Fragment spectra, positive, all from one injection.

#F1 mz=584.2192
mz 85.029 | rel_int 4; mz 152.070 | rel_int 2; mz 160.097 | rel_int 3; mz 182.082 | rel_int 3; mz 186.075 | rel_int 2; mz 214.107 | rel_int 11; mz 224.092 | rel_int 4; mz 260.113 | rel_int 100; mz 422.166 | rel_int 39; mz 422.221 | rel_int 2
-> No formula scored well. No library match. Retention time: 1.0 min.

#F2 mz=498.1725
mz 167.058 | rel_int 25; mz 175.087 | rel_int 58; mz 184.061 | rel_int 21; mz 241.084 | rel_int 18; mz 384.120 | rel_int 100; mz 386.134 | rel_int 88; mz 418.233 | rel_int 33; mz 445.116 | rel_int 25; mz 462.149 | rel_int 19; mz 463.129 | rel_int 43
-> No formula scored well. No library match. Retention time: 2.3 min.

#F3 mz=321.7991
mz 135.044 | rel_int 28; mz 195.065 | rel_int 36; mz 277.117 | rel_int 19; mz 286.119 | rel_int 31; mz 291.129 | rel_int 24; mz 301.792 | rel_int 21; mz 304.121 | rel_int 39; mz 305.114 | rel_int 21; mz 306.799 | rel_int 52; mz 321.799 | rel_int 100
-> No formula scored well. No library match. Retention time: 2.5 min.

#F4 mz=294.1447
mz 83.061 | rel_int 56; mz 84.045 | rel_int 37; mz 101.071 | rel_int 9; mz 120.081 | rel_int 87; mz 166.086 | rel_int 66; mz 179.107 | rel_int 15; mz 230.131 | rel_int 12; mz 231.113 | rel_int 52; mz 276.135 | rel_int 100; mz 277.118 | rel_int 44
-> [M+H]+ of C14H19N3O4; a weak lead is Gln-Phe, NC(=O)CCC(N)C(=O)NC(Cc1ccccc1)C(=O)O or something close to it. Likely class: Carboxylic acids and derivatives. Estimated probability 0.67. Retention time: 2.5 min.
Peak assignments: m/z 277.118 C14H17N2O4+ (NH3 lost); m/z 276.135 C14H18N3O3+ (H2O lost); m/z 231.113 C13H15N2O2+ (CH5NO2 lost); m/z 179.107 C11H15O2+; m/z 166.086 C9H12NO2+; m/z 120.081 C8H10N+; m/z 101.071 C4H9N2O+; m/z 84.045 C4H6NO+; m/z 83.061 C4H7N2+
Candidates for C14H19N3O4 [M+H]+, with the chance of each: 0.67 Gln-Phe, NC(=O)CCC(N)C(=O)NC(Cc1ccccc1)C(=O)O; 0.33 none of these

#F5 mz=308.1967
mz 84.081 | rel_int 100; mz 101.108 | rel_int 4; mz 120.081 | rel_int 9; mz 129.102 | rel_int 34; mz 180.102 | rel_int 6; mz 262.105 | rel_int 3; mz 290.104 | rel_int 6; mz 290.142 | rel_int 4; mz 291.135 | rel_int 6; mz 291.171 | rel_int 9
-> Ranked ion formulas (unconfirmed): C16H26N3O3+ (score 0.92, explains 57%). The first would be C16H25N3O3 as [M+H]+. Under C16H26N3O3+: fragments: 291.171 C16H23N2O3+, 180.102 C10H14NO2+, 129.102 C6H13N2O+, 120.081 C8H10N+, 101.108 C5H13N2+, 84.081 C5H10N+. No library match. Retention time: 2.8 min.

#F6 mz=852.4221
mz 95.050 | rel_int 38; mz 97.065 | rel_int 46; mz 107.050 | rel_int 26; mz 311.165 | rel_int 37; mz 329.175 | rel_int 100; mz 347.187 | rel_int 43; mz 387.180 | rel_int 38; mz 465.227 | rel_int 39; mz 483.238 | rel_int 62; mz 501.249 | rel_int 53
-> Small ions: 107.050 C7H7O+, 97.065 C6H9O+, 95.050 C6H7O+. No formula scored well. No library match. Retention time: 5.6 min.

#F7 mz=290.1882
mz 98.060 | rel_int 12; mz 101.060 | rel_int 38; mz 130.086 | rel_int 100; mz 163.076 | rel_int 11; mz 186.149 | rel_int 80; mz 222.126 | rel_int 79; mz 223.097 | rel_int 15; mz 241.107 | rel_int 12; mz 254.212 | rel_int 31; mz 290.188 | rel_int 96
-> Mass differences fit HCl to 254.212, C5H8 to 222.126. Small ions: 130.086 C6H12NO2+, 101.060 C5H9O2+, 98.060 C5H8NO+. Ranked ion formulas (unconfirmed): C14H29NO3P+ (score 0.25, explains 65%). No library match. Retention time: 6.4 min.

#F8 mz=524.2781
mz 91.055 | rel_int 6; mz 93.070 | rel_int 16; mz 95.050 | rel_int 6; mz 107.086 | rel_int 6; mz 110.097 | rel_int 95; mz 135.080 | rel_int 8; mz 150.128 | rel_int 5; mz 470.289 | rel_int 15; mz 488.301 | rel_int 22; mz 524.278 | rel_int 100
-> Small ions: 110.097 C7H12N+, 107.086 C8H11+, 95.050 C6H7O+, 93.070 C7H9+, 91.055 C7H7+. No formula scored well. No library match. Retention time: 8.2 min.

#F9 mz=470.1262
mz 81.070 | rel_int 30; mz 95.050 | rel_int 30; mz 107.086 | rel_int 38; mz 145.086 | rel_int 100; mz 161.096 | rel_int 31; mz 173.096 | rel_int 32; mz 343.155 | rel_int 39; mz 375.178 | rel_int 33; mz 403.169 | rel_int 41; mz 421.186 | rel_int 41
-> Small ions: 173.096 C12H13O+, 107.086 C8H11+, 95.050 C6H7O+, 81.070 C6H9+. No formula scored well. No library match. Retention time: 8.6 min.

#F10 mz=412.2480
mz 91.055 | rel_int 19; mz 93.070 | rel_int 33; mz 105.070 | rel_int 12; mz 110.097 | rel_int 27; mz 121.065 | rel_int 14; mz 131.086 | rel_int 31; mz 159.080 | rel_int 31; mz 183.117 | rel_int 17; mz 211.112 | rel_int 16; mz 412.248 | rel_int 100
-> Ranked ion formulas (unconfirmed): C25H34NO4+ (score 0.85, explains 79%). The first would be C25H33NO4 as [M+H]+. Under C25H34NO4+: fragment formulas: 211.112 C15H15O+, 183.117 C14H15+, 159.080 C11H11O+, 131.086 C10H11+, 121.065 C8H9O+, 110.097 C7H12N+, 105.070 C8H9+, 93.070 C7H9+, 91.055 C7H7+. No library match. Retention time: 8.8 min.

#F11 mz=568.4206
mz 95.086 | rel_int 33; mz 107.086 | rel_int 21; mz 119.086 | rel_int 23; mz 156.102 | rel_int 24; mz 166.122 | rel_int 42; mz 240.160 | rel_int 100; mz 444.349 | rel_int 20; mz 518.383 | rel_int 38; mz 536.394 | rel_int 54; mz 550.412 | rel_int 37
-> Best ion formula, uncertain: C32H58NO7+. Estimated probability 0.84. Retention time: 8.8 min.
Peak assignments: m/z 550.412 C32H56NO6+ (H2O lost); m/z 240.160 C13H22NO3+; m/z 166.122 C10H16NO+; m/z 156.102 C8H14NO2+; m/z 119.086 C9H11+; m/z 107.086 C8H11+; m/z 95.086 C7H11+

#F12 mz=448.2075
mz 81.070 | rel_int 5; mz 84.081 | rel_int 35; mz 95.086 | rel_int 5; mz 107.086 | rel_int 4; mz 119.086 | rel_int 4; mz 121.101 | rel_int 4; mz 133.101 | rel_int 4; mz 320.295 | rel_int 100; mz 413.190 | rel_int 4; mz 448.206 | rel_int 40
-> Small ions: 95.086 C7H11+, 84.081 C5H10N+. No formula scored well. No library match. Retention time: 8.9 min.

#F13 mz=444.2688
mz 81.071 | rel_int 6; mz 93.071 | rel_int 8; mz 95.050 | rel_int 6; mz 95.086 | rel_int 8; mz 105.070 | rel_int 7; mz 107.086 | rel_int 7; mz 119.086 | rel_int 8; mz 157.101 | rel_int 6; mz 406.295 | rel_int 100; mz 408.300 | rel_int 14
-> Small ions: 119.086 C9H11+, 107.086 C8H11+, 105.070 C8H9+, 95.086 C7H11+, 95.050 C6H7O+, 93.071 C7H9+, 81.071 C6H9+. No formula scored well. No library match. Retention time: 9.0 min.

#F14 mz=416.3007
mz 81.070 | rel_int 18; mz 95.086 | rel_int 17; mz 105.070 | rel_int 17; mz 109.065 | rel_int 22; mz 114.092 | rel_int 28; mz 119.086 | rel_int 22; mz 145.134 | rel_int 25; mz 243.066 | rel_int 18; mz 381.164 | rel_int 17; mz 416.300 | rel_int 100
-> Best ion formula, uncertain: C22H42NO6+. This spectrum alone may not be enough to confirm it. Estimated probability 0.56. Retention time: 9.0 min.
Peak assignments: m/z 416.300 C22H42NO6+ precursor; m/z 119.086 C9H11+; m/z 109.065 C7H9O+; m/z 105.070 C8H9+; m/z 95.086 C7H11+; m/z 81.070 C6H9+

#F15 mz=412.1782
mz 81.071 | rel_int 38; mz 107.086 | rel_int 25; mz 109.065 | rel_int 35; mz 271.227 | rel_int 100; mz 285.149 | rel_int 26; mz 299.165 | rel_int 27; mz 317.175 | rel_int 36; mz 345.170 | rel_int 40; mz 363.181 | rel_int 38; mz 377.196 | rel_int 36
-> Small ions: 109.065 C7H9O+, 107.086 C8H11+, 81.071 C6H9+. No formula scored well. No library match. Retention time: 9.2 min.

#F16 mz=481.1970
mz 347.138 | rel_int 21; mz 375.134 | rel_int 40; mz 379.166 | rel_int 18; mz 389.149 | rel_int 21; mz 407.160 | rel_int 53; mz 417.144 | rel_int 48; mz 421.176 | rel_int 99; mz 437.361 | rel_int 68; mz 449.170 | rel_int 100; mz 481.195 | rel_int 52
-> No formula scored well. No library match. Retention time: 9.4 min.

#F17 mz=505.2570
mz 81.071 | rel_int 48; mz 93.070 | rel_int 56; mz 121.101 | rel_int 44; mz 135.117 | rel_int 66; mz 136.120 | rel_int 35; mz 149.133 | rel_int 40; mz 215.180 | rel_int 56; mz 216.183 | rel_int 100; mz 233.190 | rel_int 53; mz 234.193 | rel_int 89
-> Small ions: 149.133 C11H17+, 135.117 C10H15+, 121.101 C9H13+, 93.070 C7H9+, 81.071 C6H9+. No formula scored well. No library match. Retention time: 9.6 min.

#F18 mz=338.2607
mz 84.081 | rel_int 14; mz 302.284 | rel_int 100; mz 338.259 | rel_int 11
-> Mass differences fit HCl to 302.284. Small ions: 84.081 C5H10N+. Ranked ion formulas (unconfirmed): C21H37ClN+ (score 0.15, explains 66%). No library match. Retention time: 9.7 min.

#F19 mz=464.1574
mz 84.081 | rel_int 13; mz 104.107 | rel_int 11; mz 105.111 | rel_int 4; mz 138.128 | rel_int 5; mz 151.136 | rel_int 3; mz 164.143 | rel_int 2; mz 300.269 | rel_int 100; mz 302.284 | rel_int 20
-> Small ions: 138.128 C9H16N+, 104.107 C5H14NO+, 84.081 C5H10N+. No formula scored well. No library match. Retention time: 9.9 min.

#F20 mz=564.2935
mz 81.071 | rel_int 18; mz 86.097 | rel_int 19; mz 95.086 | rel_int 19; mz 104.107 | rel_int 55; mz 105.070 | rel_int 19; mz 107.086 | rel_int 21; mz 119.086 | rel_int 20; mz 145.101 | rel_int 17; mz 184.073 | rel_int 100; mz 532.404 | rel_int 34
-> Small ions: 119.086 C9H11+, 107.086 C8H11+, 105.070 C8H9+, 104.107 C5H14NO+, 95.086 C7H11+, 86.097 C5H12N+, 81.071 C6H9+. No formula scored well. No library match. Retention time: 9.9 min.

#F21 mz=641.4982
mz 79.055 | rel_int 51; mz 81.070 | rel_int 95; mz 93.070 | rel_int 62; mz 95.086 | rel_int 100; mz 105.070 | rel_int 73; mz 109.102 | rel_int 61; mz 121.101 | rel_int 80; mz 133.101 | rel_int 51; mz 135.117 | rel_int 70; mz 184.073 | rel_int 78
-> Small ions: 135.117 C10H15+, 121.101 C9H13+, 109.102 C8H13+, 105.070 C8H9+, 95.086 C7H11+, 93.070 C7H9+, 81.070 C6H9+. No formula scored well. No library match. Retention time: 10.0 min.

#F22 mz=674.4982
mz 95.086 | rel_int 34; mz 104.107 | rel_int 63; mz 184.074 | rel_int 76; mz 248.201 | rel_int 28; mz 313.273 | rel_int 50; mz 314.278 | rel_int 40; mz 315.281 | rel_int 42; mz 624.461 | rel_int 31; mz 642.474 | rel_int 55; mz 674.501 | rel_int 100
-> Mass differences fit CH4O to 642.474. Small ions: 104.107 C5H14NO+, 95.086 C7H11+. No formula scored well. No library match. Retention time: 10.0 min.

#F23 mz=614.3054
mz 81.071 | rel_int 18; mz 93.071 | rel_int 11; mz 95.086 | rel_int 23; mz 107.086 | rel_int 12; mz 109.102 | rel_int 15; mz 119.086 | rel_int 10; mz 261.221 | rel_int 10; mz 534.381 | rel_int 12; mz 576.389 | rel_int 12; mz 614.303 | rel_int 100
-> Small ions: 119.086 C9H11+, 109.102 C8H13+, 107.086 C8H11+, 95.086 C7H11+, 93.071 C7H9+, 81.071 C6H9+. No formula scored well. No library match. Retention time: 10.2 min.

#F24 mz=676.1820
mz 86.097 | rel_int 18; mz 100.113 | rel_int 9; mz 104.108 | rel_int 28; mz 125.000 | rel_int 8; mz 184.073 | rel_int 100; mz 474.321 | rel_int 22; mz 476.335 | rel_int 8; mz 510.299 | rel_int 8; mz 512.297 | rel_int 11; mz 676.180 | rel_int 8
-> Small ions: 104.108 C5H14NO+, 100.113 C6H14N+, 86.097 C5H12N+. Ranked ion formulas (unconfirmed): C22H40NNaO19P+ (score 0.09, explains 75%). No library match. Retention time: 10.2 min.

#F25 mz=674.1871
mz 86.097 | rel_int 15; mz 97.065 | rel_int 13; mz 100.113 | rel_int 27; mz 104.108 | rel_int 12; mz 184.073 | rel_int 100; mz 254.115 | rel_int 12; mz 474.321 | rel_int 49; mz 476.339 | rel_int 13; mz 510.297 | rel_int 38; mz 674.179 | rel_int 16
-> Small ions: 104.108 C5H14NO+, 100.113 C6H14N+, 97.065 C6H9O+, 86.097 C5H12N+. No formula scored well. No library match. Retention time: 10.2 min.

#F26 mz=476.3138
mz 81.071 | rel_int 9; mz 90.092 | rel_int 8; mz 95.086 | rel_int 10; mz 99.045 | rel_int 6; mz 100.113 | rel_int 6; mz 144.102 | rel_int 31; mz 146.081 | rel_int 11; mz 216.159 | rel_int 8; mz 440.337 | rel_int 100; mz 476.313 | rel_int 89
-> Mass differences fit HCl to 440.337. Small ions: 146.081 C6H12NO3+, 144.102 C7H14NO2+, 100.113 C6H14N+, 99.045 C5H7O2+, 95.086 C7H11+, 90.092 C4H12NO+. No formula scored well. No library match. Retention time: 10.4 min.

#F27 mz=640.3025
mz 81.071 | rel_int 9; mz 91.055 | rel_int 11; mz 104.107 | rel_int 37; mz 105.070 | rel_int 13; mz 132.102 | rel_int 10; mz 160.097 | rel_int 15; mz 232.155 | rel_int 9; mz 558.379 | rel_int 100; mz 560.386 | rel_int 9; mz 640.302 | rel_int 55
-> Small ions: 160.097 C7H14NO3+, 132.102 C6H14NO2+, 105.070 C8H9+, 104.107 C5H14NO+, 91.055 C7H7+, 81.071 C6H9+. No formula scored well. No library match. Retention time: 10.6 min.

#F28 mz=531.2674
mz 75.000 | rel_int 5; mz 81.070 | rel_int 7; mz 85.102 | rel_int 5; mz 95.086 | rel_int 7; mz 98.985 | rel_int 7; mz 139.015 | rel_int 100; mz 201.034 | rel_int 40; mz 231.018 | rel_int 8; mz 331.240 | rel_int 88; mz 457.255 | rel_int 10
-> Small ions: 95.086 C7H11+, 81.070 C6H9+. Ranked ion formulas (unconfirmed): C26H40N2NaO8+ (score 0.22, explains 89%). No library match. Retention time: 10.7 min.

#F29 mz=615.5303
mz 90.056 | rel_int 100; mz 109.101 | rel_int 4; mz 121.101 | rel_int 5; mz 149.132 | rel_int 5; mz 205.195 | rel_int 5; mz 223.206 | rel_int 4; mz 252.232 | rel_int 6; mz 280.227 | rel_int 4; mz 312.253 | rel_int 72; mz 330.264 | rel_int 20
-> Ranked ion formulas (unconfirmed): C35H71N2O6+ (score 0.61, explains 87%). Under C35H71N2O6+: peaks explained: 330.264 C18H36NO4+, 312.253 C18H34NO3+, 252.232 C16H30NO+, 205.195 C15H25+, 149.132 C11H17+, 121.101 C9H13+, 109.101 C8H13+, 90.056 C3H8NO2+. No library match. Retention time: 13.0 min.

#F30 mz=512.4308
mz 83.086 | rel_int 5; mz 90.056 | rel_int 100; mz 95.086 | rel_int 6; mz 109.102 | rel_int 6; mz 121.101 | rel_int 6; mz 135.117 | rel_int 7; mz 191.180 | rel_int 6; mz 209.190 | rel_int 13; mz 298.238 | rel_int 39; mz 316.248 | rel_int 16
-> [M+H]+ of C30H57NO5; a weak lead is 2-(8-tetradecanoyloxytetradecanoylamino)acetic acid, CCCCCCCCCCCCCC(=O)OC(CCCCCC)CCCCCCC(=O)NCC(=O)O or something close to it. Likely class: Carboxylic acids and derivatives. Estimated probability 0.50. Retention time: 13.0 min.
Peak assignments: m/z 316.248 C17H34NO4+; m/z 298.238 C17H32NO3+; m/z 209.190 C14H25O+; m/z 191.180 C14H23+; m/z 135.117 C10H15+; m/z 121.101 C9H13+; m/z 109.102 C8H13+; m/z 95.086 C7H11+; m/z 90.056 C3H8NO2+; m/z 83.086 C6H11+

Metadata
Source given for the study: environmental samples
Instrument: Q Exactive
Preparation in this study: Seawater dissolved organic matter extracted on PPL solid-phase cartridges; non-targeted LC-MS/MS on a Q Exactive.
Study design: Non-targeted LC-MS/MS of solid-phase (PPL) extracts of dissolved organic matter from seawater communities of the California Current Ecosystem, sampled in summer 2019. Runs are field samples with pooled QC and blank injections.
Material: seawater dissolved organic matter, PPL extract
Extract: PPL solid-phase extraction
Setting: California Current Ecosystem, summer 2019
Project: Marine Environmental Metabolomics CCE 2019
